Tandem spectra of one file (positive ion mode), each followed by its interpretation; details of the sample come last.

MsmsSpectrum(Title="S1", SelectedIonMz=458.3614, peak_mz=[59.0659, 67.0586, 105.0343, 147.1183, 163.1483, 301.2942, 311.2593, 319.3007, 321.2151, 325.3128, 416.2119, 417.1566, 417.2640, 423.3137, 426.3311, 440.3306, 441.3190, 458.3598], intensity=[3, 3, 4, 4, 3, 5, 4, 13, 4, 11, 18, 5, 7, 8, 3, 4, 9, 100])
Low-mass fragments fit 163.1483 C12H19+, 147.1183 C11H15+. Eluted at 141 s.

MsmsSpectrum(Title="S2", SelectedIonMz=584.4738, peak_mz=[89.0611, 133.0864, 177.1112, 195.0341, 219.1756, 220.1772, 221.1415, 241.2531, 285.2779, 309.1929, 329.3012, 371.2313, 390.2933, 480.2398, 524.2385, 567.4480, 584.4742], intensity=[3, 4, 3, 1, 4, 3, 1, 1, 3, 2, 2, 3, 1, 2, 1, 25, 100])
Ion formula probably C30H66NO9+. This spectrum alone may not be enough to confirm it. Estimated probability 0.67. Eluted at 145 s.
Possible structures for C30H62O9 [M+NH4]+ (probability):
- 0.27 CCCCCCCCCCCCCCOCCOCCOCCOCCOCCOCCOCCOCCO
- 0.03 CCCCCCCCCCCCC(C)OCCOCCOCCOCCOCCOCCOCCOCCO (in silico)
- 0.70 not listed
Peaks:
- m/z 89.0611 C4H9O2+
- m/z 133.0864 C6H13O3+
- m/z 219.1756 C15H23O+
- m/z 285.2779 C18H37O2+
- m/z 309.1929 C14H29O7+
- m/z 371.2313 C16H35O9+
- m/z 567.4480 C30H63O9+ loss of NH3
- m/z 584.4742 C30H66NO9+ (precursor)

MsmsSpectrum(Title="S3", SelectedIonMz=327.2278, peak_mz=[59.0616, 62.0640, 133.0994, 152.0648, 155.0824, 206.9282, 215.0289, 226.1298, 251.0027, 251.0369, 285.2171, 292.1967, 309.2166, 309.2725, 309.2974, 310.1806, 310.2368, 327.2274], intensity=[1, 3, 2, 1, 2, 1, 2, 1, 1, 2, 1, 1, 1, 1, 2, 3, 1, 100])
Mass differences fit H2O to 309.2166, C2H2O to 285.2171. Low-mass fragments fit 59.0616 C2H7N2+. Eluted at 146 s.

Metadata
Species: Homo sapiens
Method: QTOF positive mode
Material: white subcutaneous adipose tissue
Project: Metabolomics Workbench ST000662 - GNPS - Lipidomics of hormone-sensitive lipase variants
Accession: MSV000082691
